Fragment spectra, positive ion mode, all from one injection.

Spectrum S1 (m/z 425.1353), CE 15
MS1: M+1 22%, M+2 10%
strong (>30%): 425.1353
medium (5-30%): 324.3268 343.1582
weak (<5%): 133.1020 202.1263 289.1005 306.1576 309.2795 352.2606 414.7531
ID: Small ions: 133.1020 C10H13+. Formula: undetermined. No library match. It comes off at 84 s.

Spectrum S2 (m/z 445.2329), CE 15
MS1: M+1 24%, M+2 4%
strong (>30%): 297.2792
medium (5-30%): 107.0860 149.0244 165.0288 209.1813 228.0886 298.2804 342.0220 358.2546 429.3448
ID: Small ions: 107.0860 C8H11+. Formula: undetermined. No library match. It comes off at 85 s.

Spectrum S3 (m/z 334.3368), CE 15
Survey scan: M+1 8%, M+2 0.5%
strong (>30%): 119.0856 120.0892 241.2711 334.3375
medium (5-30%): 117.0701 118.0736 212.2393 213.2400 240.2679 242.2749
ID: Small ions: 119.0856 C9H11+, 117.0701 C9H9+. Formula: undetermined. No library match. It comes off at 98 s.

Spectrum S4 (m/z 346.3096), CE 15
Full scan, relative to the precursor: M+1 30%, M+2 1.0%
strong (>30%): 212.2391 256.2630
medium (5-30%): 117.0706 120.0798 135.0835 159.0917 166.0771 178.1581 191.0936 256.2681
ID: Tentative composition C23H40NO+. It comes off at 103 s.

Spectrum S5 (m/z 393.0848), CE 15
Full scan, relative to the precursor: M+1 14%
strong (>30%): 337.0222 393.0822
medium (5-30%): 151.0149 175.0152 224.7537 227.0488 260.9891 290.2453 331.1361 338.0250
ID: Neutral losses: C4H8 to 337.0222. Formula candidates: C16H17N4O6S+ (62% of fragment height). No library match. It comes off at 109 s.

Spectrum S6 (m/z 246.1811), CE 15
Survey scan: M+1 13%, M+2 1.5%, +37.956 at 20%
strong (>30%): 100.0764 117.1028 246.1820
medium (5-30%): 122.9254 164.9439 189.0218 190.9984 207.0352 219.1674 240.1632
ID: Small ions: 117.1028 C5H13N2O+, 100.0764 C5H10NO+. Formula: undetermined. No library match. It comes off at 122 s.

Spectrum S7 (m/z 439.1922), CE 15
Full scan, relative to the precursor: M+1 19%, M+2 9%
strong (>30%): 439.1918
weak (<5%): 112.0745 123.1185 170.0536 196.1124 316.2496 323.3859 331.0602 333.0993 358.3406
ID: Tentative composition C29H27O4+. May be an in-source fragment. It comes off at 146 s.

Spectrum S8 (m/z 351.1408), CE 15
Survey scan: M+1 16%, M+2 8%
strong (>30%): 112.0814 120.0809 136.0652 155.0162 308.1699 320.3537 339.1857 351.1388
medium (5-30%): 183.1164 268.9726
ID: Small ions: 120.0809 C8H10N+. Often a marker: 120.0809 (phenylalanine immonium); isomers are possible. Formula: undetermined. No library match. It comes off at 155 s.

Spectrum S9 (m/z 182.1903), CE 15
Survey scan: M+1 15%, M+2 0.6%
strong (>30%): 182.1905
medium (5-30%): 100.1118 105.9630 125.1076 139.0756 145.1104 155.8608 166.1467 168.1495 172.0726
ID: Small ions: 100.1118 C6H14N+. Formula: undetermined. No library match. It comes off at 180 s.

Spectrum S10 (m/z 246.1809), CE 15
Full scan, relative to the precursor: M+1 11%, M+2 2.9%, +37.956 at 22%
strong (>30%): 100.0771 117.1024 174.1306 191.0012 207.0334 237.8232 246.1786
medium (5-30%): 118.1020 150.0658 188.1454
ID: Small ions: 117.1024 C5H13N2O+. Formula: undetermined. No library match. It comes off at 181 s.

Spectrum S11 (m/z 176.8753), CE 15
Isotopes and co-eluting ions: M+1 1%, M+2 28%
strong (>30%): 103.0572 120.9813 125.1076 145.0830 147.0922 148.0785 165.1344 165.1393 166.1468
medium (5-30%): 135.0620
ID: Formula: undetermined. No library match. It comes off at 202 s.

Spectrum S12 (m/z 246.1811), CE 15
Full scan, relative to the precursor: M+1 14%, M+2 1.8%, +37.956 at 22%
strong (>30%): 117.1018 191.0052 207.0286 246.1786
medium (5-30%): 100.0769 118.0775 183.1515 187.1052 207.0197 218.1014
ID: Small ions: 117.1018 C5H13N2O+, 100.0769 C5H10NO+. Formula: undetermined. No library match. It comes off at 215 s.

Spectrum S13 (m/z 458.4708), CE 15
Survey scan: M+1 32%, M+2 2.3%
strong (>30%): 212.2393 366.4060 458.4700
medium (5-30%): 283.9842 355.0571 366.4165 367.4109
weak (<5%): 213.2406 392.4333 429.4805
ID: Tentative composition C32H60N+. It comes off at 265 s.

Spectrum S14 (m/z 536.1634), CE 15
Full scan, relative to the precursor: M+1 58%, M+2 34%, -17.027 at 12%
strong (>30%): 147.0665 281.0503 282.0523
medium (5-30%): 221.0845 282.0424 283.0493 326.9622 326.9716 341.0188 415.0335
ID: Likely siloxane background ion. It comes off at 279 s.

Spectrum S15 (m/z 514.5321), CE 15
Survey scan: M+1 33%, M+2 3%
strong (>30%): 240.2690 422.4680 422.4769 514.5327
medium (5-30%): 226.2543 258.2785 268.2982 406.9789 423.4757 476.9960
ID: Tentative composition C36H68N+. It comes off at 282 s.

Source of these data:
Mass spectrometer: Waters SYNAPT G2-S
